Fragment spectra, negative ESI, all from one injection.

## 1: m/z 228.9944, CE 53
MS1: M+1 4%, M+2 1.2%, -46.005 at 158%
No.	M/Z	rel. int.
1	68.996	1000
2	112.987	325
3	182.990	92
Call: The ion is C4H3F6O4-. (p = 0.99). It comes off at 303 s.
Peaks:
m/z 182.990 C3HF6O2- (CH2O2 lost)
m/z 68.996 CF3- (C3H3F3O4 lost)

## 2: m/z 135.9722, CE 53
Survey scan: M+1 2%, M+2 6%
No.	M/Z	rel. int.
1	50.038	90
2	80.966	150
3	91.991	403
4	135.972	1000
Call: Reads as inorganic or metal-containing ion. A better scan would help confirm this. (p = 0.78). It comes off at 294 s.

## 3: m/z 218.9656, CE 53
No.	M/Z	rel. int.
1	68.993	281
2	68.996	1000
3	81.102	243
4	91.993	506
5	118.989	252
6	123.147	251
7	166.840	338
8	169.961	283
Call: Tentative composition C3H2ClF6O2-. A better scan would help confirm this. Some main peaks are unassigned, so the spectrum may be mixed. It comes off at 277 s.

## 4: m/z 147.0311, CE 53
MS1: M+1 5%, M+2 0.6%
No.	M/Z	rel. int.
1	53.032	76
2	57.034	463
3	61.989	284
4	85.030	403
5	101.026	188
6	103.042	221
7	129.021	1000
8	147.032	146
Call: Neutral losses: H2O to 129.021, CO2 to 103.042, CH2O2 to 101.026. No confident formula. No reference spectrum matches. It comes off at 287 s.

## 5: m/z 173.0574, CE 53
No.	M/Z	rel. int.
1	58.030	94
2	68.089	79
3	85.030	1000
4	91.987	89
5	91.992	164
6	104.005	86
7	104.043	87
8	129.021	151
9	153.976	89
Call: Tentative composition C6H9N2O4-. A better scan would help confirm this. (p = 0.66) The spectrum may be mixed. It comes off at 310 s.
Peaks:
m/z 85.030 C4H5O2- (C2H4N2O2 lost)
m/z 58.030 C2H4NO- (C4H5NO3 lost)

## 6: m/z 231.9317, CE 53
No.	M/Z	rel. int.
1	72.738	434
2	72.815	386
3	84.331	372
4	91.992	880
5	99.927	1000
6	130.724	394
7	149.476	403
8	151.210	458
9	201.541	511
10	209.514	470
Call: Reads as inorganic or metal-containing ion. A better scan would help confirm this. (p = 0.78). It comes off at 278 s.

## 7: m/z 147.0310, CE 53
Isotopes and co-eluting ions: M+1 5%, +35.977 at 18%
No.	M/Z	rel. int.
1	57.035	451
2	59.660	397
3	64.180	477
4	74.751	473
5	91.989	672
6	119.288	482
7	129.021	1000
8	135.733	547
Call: Tentative composition C5H7O5-. Some main peaks are unassigned, so the spectrum may be mixed. It comes off at 310 s.

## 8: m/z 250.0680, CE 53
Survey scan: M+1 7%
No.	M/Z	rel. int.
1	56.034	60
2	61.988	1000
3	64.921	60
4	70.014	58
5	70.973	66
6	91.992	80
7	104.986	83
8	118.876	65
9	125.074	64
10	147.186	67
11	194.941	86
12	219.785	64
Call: Formula candidates: C7H12N3O7- (score 0.47, explains 26%). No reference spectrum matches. It comes off at 284 s.

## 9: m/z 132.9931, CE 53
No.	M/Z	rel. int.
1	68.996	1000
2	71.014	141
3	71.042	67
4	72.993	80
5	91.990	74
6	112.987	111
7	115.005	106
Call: No confident formula. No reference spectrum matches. The spectrum may be mixed. It comes off at 287 s.

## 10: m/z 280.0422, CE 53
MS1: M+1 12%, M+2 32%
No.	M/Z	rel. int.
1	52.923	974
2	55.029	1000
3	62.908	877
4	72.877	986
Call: Reads as inorganic or metal-containing ion. (p = 0.65). It comes off at 300 s.

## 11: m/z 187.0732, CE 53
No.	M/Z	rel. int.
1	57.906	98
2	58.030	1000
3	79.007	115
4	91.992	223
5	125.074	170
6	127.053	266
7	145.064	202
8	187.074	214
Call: Tentative composition C7H11N2O4-. (p = 0.88) The spectrum may be mixed. It comes off at 280 s.
Peaks:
m/z 187.074 C7H11N2O4- (precursor)
m/z 79.007 C4HNO-•
m/z 58.030 C2H4NO- (C5H7NO3 lost)

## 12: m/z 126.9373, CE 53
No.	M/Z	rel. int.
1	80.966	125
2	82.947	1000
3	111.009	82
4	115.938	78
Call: Reads as inorganic or metal-containing ion. (p = 0.65). It comes off at 293 s.

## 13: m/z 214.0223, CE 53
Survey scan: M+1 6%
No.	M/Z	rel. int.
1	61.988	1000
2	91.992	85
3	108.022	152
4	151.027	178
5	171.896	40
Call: No confident formula. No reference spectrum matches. It comes off at 303 s.

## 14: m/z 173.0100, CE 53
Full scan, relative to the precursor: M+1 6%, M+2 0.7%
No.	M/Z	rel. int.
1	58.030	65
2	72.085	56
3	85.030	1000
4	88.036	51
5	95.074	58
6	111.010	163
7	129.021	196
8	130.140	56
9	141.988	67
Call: Neutral losses: CO2 to 129.021. No confident formula. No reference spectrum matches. It comes off at 310 s.

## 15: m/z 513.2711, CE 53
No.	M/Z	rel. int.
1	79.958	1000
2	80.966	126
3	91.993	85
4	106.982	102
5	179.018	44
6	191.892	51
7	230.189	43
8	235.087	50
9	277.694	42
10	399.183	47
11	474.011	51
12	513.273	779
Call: C26H42NO7S-; most likely C26H43NO7S as [M-H]-. No structure assigned. The selected precursor is its M+1 isotope peak. (p = 0.88). It comes off at 297 s.

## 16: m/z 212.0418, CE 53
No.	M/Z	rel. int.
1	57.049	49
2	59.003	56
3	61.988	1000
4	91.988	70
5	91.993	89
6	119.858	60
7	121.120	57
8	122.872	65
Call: Formula candidates: C6H14NO3S2- (score 0.28, explains 36%). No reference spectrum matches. It comes off at 274 s.

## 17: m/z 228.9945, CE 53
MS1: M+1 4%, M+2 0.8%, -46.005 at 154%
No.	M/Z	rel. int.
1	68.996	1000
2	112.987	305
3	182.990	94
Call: Tentative composition C4H3F6O4-. (p = 0.84). It comes off at 280 s.
Peaks:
m/z 182.990 C3HF6O2- (CH2O2 lost)
m/z 68.996 CF3- (C3H3F3O4 lost)

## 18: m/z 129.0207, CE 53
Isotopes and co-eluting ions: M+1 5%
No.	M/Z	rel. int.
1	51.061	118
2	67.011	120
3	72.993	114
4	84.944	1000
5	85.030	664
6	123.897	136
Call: Neutral losses: CO2 to 85.030. No confident formula. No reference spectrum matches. It comes off at 306 s.

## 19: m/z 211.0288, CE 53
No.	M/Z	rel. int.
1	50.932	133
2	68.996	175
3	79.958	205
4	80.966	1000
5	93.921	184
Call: Reads as inorganic or metal-containing ion. (p = 0.65). It comes off at 278 s.

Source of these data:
Acquired on: Thermo Q Exactive Orbitrap
Run details: run type: pooled QC; treatment group: Quality Control; chromatography: HILIC; Merck SeQuant ZIC-HILIC (150 x 2.1 mm, 5 µm); sample source: Quality Control
Title: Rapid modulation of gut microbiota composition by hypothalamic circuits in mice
